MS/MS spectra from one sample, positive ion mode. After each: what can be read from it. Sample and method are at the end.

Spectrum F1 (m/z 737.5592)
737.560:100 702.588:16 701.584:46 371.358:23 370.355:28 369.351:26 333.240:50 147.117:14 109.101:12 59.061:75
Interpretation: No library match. Formula: undetermined. Losses from the precursor: HCl to 701.584. By mass alone: 147.117 C11H15+, 109.101 C8H13+, 59.061 C2H7N2+. RT 756 s.

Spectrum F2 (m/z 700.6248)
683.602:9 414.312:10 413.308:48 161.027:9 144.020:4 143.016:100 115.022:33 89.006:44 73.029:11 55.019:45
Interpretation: Best ion formula, uncertain: C42H86NO4S+. RT 756 s.
Annotated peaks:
  55.019 C3H3O+
  73.029 C3H5O2+
  89.006 C3H5OS+
  115.022 C5H7OS+
  143.016 C6H7O2S+
  683.602 C42H83O4S+ (loss of NH3)
Structure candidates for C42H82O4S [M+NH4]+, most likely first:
  CC(C)CCCCCCCCCCCCCCCOC(=O)CCSCCC(=O)OCCCCCCCCCCCCCCCC(C)C, p=20%
  octadecyl 3-(3-octadecoxy-3-oxopropyl)sulfanylpropanoate, CCCCCCCCCCCCCCCCCCOC(=O)CCSCCC(=O)OCCCCCCCCCCCCCCCCCC, p=11%
  CCCCCCCCC(CCCCCCCC)COC(=O)CCSCCC(=O)OCC(CCCCCCCC)CCCCCCCC, p=7%
  not listed, p=62%

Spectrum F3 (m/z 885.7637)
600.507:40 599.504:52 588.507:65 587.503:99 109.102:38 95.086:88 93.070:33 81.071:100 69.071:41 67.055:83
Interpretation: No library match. Formula: undetermined. By mass alone: 109.102 C8H13+, 95.086 C7H11+, 93.070 C7H9+, 81.071 C6H9+, 69.071 C5H9+, 67.055 C5H7+. RT 757 s.

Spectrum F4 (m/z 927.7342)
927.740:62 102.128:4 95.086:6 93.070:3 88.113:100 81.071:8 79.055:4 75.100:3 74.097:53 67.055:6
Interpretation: Best ion formula, uncertain: C59H98NaO6+. What was isolated is the M+2 isotope of that ion. RT 757 s.

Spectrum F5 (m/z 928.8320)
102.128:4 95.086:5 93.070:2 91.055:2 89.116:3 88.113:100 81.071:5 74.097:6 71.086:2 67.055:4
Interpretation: Best ion formula, uncertain: C59H110NO6+. RT 759 s.
Annotated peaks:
  67.055 C5H7+
  81.071 C6H9+
  95.086 C7H11+

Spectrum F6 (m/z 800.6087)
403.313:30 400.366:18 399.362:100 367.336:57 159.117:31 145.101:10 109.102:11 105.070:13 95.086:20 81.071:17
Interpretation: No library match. Formula: undetermined. By mass alone: 159.117 C12H15+, 145.101 C11H13+, 109.102 C8H13+, 105.070 C8H9+, 95.086 C7H11+, 81.071 C6H9+. RT 759 s.

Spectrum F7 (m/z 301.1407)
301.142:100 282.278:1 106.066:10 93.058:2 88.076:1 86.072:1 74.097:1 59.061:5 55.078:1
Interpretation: Best ion formula, uncertain: C16H22NaO4+. This scan alone may not settle the call. RT 759 s.

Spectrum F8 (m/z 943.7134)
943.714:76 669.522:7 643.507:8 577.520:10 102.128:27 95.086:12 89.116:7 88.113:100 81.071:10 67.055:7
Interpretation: Composition C59H100KO6+; not identified further. This ion alone may not settle the call. Some main peaks are unassigned, so the spectrum may be mixed. RT 761 s.

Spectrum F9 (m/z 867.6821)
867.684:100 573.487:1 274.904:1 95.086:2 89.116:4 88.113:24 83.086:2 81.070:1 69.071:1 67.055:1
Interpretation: Best ion formula, uncertain: C53H96KO6+. This ion alone may not settle the call. RT 763 s.

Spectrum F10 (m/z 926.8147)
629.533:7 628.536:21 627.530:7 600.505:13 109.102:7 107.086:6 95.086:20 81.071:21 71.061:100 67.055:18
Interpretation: Composition C59H108NO6+; not identified further. This scan alone may not settle the call. Some main peaks are unassigned, so the spectrum may be mixed. RT 766 s.

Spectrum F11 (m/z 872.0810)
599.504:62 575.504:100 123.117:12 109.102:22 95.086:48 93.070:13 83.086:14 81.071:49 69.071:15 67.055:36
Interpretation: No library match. Formula: undetermined. By mass alone: 123.117 C9H15+, 109.102 C8H13+, 95.086 C7H11+, 93.070 C7H9+, 83.086 C6H11+, 81.071 C6H9+, 69.071 C5H9+, 67.055 C5H7+. RT 767 s.

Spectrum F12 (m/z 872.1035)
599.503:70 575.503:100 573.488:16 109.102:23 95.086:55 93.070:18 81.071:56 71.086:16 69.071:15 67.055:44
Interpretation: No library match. Formula: undetermined. By mass alone: 109.102 C8H13+, 95.086 C7H11+, 93.070 C7H9+, 81.071 C6H9+, 71.086 C5H11+, 69.071 C5H9+, 67.055 C5H7+. RT 768 s.

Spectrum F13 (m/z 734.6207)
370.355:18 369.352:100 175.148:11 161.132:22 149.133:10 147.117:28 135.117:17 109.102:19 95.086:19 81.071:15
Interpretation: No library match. Formula: undetermined. By mass alone: 161.132 C12H17+, 149.133 C11H17+, 147.117 C11H15+, 135.117 C10H15+, 109.102 C8H13+, 95.086 C7H11+, 81.071 C6H9+. RT 768 s.

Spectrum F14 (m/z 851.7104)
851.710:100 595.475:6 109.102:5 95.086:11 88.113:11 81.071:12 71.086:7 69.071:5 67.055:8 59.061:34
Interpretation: Best ion formula, uncertain: C53H96NaO6+. Likely class: Glycerolipids. RT 769 s.
Annotated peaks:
  67.055 C5H7+
  69.071 C5H9+
  71.086 C5H11+
  81.071 C6H9+
  95.086 C7H11+
  109.102 C8H13+
  595.475 C37H64NaO4+
  851.710 C53H96NaO6+ (precursor)

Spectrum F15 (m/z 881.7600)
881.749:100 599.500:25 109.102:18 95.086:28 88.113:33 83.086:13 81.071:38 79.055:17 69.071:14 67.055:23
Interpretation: Likely formula C55H102O6 ([M+Na]+, ion C55H102NaO6+). Likely class: Glycerolipids. This scan alone may not settle the call. RT 770 s.
Annotated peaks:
  67.055 C5H7+
  69.071 C5H9+
  79.055 C6H7+
  81.071 C6H9+
  83.086 C6H11+
  95.086 C7H11+
  109.102 C8H13+

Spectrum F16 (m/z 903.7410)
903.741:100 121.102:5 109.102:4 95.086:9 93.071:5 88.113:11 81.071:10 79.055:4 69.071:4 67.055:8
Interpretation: Composition C57H100NaO6+; not identified further. Likely class: Glycerolipids. RT 771 s.
Annotated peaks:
  67.055 C5H7+
  69.071 C5H9+
  79.055 C6H7+
  81.071 C6H9+
  93.071 C7H9+
  95.086 C7H11+
  109.102 C8H13+
  121.102 C9H13+
  903.741 C57H100NaO6+ (precursor)

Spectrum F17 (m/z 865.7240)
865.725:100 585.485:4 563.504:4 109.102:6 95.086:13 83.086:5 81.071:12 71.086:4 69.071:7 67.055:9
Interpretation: Likely formula C54H98O6 ([M+Na]+, ion C54H98NaO6+). Likely class: Glycerolipids. RT 772 s.
Annotated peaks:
  67.055 C5H7+
  69.071 C5H9+
  71.086 C5H11+
  81.071 C6H9+
  83.086 C6H11+
  95.086 C7H11+
  109.102 C8H13+
  585.485 C36H66NaO4+
  865.725 C54H98NaO6+ (precursor)

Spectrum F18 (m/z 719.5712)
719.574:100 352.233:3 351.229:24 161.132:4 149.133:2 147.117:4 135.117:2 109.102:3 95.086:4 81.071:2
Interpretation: Likely the lipid CE 22:6 (C49H76O2, [M+Na]+). RT 773 s.
Annotated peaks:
  81.071 C6H9+
  95.086 C7H11+
  109.102 C8H13+
  135.117 C10H15+
  147.117 C11H15+
  149.133 C11H17+
  161.132 C12H17+
  351.229 C22H32NaO2+
  719.574 C49H76NaO2+ (precursor)

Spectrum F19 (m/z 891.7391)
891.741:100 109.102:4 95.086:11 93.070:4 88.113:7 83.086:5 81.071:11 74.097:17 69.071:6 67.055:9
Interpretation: Composition C56H100NaO6+; not identified further. Likely class: Glycerolipids. RT 773 s.
Annotated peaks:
  67.055 C5H7+
  69.071 C5H9+
  81.071 C6H9+
  83.086 C6H11+
  93.070 C7H9+
  95.086 C7H11+
  109.102 C8H13+
  891.741 C56H100NaO6+ (precursor)

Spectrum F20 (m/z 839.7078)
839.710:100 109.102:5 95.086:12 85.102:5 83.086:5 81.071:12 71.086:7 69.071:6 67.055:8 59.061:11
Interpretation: Likely formula C52H96O6 ([M+Na]+, ion C52H96NaO6+). Likely class: Glycerolipids. RT 773 s.
Annotated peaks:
  67.055 C5H7+
  69.071 C5H9+
  71.086 C5H11+
  81.071 C6H9+
  83.086 C6H11+
  85.102 C6H13+
  95.086 C7H11+
  109.102 C8H13+
  839.710 C52H96NaO6+ (precursor)

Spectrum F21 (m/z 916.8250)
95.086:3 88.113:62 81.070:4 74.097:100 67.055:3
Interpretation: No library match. Formula: undetermined. By mass alone: 88.113 C5H14N+, 74.097 C4H12N+. RT 773 s.

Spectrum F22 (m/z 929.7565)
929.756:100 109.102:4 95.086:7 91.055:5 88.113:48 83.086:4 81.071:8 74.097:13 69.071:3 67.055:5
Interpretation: Composition C59H102NaO6+; not identified further. RT 774 s.

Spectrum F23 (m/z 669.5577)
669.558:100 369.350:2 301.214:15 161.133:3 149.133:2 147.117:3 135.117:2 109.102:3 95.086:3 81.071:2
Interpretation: Tentatively the lipid CE 18:3 (C45H74O2, [M+Na]+). RT 775 s.
Annotated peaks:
  81.071 C6H9+
  95.086 C7H11+
  109.102 C8H13+
  135.117 C10H15+
  147.117 C11H15+
  149.133 C11H17+
  161.133 C12H17+
  301.214 C18H30NaO2+
  669.558 C45H74NaO2+ (precursor)

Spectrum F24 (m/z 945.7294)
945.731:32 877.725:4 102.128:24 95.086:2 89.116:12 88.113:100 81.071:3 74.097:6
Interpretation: Best ion formula, uncertain: C59H102KO6+. This ion alone may not settle the call. Some main peaks are unassigned, so the spectrum may be mixed. RT 776 s.

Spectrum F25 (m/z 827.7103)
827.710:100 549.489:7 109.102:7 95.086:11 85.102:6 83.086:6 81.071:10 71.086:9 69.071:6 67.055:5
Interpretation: Likely formula C51H96O6 ([M+Na]+, ion C51H96NaO6+). Likely class: Glycerolipids. RT 777 s.
Annotated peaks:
  67.055 C5H7+
  69.071 C5H9+
  71.086 C5H11+
  81.071 C6H9+
  83.086 C6H11+
  85.102 C6H13+
  95.086 C7H11+
  109.102 C8H13+
  827.710 C51H96NaO6+ (precursor)

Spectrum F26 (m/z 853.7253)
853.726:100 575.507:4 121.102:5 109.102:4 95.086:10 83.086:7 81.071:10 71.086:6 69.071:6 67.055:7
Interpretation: Best ion formula, uncertain: C53H98NaO6+. RT 778 s.
Annotated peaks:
  67.055 C5H7+
  69.071 C5H9+
  71.086 C5H11+
  81.071 C6H9+
  83.086 C6H11+
  95.086 C7H11+
  109.102 C8H13+
  121.102 C9H13+
  575.507 C37H67O4+
  853.726 C53H98NaO6+ (precursor)

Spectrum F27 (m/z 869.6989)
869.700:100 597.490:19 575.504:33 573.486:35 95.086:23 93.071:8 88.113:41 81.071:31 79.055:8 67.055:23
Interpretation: Best ion formula, uncertain: C53H98KO6+. Likely class: Glycerolipids. This ion alone may not settle the call. RT 779 s.
Annotated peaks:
  67.055 C5H7+
  79.055 C6H7+
  81.071 C6H9+
  93.071 C7H9+
  95.086 C7H11+
  575.504 C37H67O4+
  597.490 C34H70KO5+
  869.700 C53H98KO6+ (precursor)

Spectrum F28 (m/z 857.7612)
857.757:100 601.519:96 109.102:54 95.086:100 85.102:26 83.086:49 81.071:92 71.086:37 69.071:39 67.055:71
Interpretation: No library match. Formula: undetermined. By mass alone: 109.102 C8H13+, 95.086 C7H11+, 85.102 C6H13+, 83.086 C6H11+, 81.071 C6H9+, 71.086 C5H11+, 69.071 C5H9+, 67.055 C5H7+. RT 781 s.

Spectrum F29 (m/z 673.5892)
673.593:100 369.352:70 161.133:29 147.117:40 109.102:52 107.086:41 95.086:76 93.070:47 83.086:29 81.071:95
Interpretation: Likely the lipid CE 20:4 (C47H76O2, [M+H]+). RT 783 s.
Annotated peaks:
  81.071 C6H9+
  83.086 C6H11+
  93.070 C7H9+
  95.086 C7H11+
  107.086 C8H11+
  109.102 C8H13+
  147.117 C11H15+
  161.133 C12H17+
  369.352 C27H45+
  673.593 C47H77O2+ (precursor)

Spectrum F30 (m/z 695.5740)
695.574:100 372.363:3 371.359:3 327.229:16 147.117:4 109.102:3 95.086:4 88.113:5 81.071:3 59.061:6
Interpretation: Tentatively the lipid CE 20:4 (C47H76O2, [M+Na]+). RT 783 s.
Annotated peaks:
  81.071 C6H9+
  95.086 C7H11+
  109.102 C8H13+
  147.117 C11H15+
  327.229 C20H32NaO2+
  695.574 C47H76NaO2+ (precursor)

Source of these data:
Organism or sample type: Homo sapiens
Study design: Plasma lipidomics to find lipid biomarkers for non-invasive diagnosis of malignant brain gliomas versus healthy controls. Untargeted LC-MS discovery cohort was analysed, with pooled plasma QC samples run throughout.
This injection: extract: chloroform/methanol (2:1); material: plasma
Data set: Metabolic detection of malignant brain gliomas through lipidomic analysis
Keywords: Malignant brain gliomas, Lipidomics
